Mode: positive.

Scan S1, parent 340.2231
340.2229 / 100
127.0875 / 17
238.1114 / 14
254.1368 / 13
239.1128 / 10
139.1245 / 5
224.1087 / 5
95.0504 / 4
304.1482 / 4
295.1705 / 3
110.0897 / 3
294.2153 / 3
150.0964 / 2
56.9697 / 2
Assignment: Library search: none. No confident formula. Small ions: 127.0875 C6H11N2O+, 95.0504 C6H7O+. Retention 796 s.

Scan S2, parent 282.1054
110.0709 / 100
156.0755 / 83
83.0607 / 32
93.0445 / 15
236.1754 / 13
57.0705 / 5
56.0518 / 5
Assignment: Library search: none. No confident formula. Small ions: 110.0709 C5H8N3+, 93.0445 C5H5N2+, 83.0607 C4H7N2+, 57.0705 C4H9+. Retention 797 s.

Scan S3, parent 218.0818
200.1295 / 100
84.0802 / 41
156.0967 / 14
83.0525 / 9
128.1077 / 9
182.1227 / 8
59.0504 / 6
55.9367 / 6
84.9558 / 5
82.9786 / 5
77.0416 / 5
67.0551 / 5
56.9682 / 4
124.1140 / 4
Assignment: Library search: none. No confident formula. Small ions: 59.0504 C3H7O+. Retention 799 s.

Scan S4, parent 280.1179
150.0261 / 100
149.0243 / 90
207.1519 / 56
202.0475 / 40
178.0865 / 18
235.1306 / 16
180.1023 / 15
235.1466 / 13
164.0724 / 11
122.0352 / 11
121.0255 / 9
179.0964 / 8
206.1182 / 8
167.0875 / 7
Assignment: C14H18NO5+; most likely C14H17NO5 as [M+H]+. No structure assigned. Some main peaks are unassigned, so the spectrum may be mixed. Retention 799 s.

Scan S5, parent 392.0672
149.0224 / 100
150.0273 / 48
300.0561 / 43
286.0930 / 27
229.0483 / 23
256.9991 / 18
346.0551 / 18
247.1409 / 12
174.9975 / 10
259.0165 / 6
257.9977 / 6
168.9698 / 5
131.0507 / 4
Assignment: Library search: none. Ranked ion formulas (unconfirmed): C18H15N3NaO4S+ 0.08. Retention 801 s.

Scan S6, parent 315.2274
142.1227 / 100 (C8H16NO+)
124.1136 / 23
315.2317 / 22 (C16H31N2O4+ (precursor))
70.0664 / 14 (C4H8N+)
71.0730 / 9
72.0844 / 8
55.0577 / 7
135.0041 / 6
122.1010 / 4
Assignment: C16H31N2O4+; most likely C16H30N2O4 as [M+H]+. No structure assigned. Confidence 0.81. Retention 802 s.

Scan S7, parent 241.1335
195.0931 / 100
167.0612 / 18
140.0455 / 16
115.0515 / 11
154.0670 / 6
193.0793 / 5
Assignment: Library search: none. Ranked ion formulas (unconfirmed): C15H17N2O+ 0.88. Top candidate: [M+H]+ of C15H16N2O. Assuming C15H17N2O+: fragment formulas: 195.0931 C13H11N2+, 167.0612 C11H7N2+. Precursor loses C2H6O to 195.0931. Retention 804 s.

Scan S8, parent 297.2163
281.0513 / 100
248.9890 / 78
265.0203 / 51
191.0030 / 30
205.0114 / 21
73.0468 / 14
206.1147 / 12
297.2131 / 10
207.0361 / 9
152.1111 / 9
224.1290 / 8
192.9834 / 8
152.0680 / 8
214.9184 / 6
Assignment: Best ion formula, uncertain: C16H29N2O3+. Another ion of the same compound would help confirm this. Some main peaks are unassigned, so the spectrum may be mixed. Retention 804 s.

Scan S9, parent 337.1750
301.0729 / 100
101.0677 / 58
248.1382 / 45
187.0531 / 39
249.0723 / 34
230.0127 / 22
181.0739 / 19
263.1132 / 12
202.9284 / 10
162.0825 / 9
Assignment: The ion is C17H25N2O5+. Another ion of the same compound would help confirm this. Retention 804 s.

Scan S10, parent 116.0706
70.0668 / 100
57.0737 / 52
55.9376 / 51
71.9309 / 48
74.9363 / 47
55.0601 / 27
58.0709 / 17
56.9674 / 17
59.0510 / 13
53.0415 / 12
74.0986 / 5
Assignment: Best ion formula, uncertain: C5H10NO2+. May be an in-source fragment. Some main peaks are unassigned, so the spectrum may be mixed. Retention 805 s.

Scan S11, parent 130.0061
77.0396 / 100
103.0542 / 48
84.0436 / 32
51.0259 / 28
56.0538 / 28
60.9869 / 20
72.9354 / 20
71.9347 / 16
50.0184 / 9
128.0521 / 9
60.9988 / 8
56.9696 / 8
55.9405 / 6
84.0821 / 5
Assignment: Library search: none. No confident formula. Retention 805 s.

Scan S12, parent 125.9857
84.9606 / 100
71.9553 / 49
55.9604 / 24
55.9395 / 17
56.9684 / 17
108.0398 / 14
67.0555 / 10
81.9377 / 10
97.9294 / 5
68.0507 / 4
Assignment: Likely inorganic or metal-containing ion. Confidence 0.80. Retention 806 s.

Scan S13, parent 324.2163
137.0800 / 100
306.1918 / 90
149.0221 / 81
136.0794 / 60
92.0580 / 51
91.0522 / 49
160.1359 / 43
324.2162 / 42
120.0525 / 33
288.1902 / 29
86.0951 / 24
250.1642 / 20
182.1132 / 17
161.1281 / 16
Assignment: Best ion formula, uncertain: C18H30NO4+. Some main peaks are unassigned, so the spectrum may be mixed. Retention 808 s.

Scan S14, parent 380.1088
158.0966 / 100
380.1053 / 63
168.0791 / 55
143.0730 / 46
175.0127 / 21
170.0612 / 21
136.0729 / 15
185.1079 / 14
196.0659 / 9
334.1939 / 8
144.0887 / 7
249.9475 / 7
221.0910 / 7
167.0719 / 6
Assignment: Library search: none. Ranked ion formulas (unconfirmed): C17H22N3O3S2+ 0.38. Small ions: 158.0966 C11H12N+. Retention 810 s.

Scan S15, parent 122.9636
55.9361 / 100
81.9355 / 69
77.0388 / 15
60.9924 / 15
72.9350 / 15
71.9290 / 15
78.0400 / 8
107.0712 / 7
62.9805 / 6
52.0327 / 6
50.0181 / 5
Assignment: Likely inorganic or metal-containing ion. Confidence 0.80. Retention 810 s.

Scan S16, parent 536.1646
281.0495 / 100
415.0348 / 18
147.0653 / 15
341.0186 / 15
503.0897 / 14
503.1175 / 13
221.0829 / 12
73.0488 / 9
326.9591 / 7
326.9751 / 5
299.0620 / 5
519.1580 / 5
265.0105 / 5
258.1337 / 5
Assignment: Likely siloxane background ion. Confidence 0.95. Retention 811 s.

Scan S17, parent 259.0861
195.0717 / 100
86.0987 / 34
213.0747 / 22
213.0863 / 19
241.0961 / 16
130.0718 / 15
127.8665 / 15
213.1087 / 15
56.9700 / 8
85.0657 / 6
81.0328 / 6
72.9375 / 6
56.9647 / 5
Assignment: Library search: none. No confident formula. Precursor loses CH2O2 + H2O to 195.0717. Small ions: 85.0657 C5H9O+. Retention 813 s.

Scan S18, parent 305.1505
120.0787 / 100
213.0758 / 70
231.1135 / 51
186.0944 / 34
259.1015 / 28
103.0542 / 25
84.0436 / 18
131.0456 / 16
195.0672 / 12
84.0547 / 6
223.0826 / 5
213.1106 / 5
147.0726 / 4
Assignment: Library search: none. No confident formula. Small ions: 103.0542 C8H7+, 84.0547 C3H6N3+. Retention 815 s.

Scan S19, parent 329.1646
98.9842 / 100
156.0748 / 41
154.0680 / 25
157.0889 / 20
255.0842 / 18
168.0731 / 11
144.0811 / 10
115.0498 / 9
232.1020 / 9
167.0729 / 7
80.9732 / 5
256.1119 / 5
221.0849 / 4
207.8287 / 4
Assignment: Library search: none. No confident formula. Small ions: 144.0811 C10H10N+, 115.0498 C4H7N2O2+. Retention 816 s.

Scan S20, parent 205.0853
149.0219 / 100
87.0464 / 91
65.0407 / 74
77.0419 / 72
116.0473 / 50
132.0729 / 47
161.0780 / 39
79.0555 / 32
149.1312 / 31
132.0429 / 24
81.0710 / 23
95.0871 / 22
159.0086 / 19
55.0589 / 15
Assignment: Best ion formula, uncertain: C12H13O3+. Some main peaks are unassigned, so the spectrum may be mixed. Retention 817 s.

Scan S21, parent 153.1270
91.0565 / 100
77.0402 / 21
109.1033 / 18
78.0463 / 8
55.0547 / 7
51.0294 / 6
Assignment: The ion is C10H17O+. Some main peaks are unassigned, so the spectrum may be mixed. Retention 818 s.

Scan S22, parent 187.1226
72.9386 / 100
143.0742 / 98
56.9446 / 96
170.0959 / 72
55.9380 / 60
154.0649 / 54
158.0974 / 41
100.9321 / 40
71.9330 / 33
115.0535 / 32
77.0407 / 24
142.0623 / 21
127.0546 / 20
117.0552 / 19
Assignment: C12H15N2+; most likely C12H14N2 as [M+H]+. No structure assigned. Some main peaks are unassigned, so the spectrum may be mixed. Retention 818 s.

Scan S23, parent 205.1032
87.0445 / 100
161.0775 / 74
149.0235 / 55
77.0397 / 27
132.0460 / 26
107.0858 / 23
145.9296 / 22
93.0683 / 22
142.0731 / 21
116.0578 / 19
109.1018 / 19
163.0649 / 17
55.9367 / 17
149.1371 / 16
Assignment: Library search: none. No confident formula. Small ions: 107.0858 C8H11+. Retention 818 s.

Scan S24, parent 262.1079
198.0907 / 100 (C13H12NO+ loss of CH2O2 + H2O)
128.0631 / 24 (C10H8+•)
170.0989 / 18
141.0675 / 17
244.1010 / 12
127.0552 / 10 (C10H7+)
244.0907 / 10
121.0852 / 9
129.0680 / 9
154.0675 / 8
115.0565 / 7
143.0870 / 6
168.0831 / 4
155.0694 / 4
Assignment: C14H16NO4+; most likely C14H15NO4 as [M+H]+. No structure assigned. Confidence 0.79. Retention 819 s.

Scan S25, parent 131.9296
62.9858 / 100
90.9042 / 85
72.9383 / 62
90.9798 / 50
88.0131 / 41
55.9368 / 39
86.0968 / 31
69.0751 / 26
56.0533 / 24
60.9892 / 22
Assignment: Likely inorganic or metal-containing ion. Confidence 0.80. Retention 820 s.

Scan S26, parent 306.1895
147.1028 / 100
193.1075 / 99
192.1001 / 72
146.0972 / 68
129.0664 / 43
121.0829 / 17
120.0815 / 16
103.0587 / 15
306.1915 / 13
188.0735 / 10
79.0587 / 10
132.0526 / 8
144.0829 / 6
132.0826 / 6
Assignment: Best ion formula, uncertain: C17H25N2O3+. The selected precursor is its M+1 isotope peak. Confidence 0.85. Retention 821 s.

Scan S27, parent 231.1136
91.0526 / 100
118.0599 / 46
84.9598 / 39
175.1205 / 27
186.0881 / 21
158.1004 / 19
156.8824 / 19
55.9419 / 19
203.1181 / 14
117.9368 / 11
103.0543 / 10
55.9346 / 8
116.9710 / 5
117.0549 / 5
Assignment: Best ion formula, uncertain: C13H15N2O2+. This spectrum alone may not be enough to confirm it. Some main peaks are unassigned, so the spectrum may be mixed. Retention 824 s.

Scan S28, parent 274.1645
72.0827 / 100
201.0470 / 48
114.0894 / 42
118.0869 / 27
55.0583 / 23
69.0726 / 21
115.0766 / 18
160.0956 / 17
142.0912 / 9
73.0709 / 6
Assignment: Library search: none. No confident formula. Small ions: 118.0869 C5H12NO2+, 115.0766 C6H11O2+. Retention 825 s.

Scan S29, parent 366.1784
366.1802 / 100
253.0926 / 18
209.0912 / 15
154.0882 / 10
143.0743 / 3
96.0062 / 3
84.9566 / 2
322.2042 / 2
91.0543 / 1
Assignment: The ion is C19H25N3NaO3+. Another ion of the same compound would help confirm this. Retention 826 s.

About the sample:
Source given for the study: vinegar
Instrument: Agilent 5977B,  TripleTOF5600
This injection: material: commercial vinegar
Study: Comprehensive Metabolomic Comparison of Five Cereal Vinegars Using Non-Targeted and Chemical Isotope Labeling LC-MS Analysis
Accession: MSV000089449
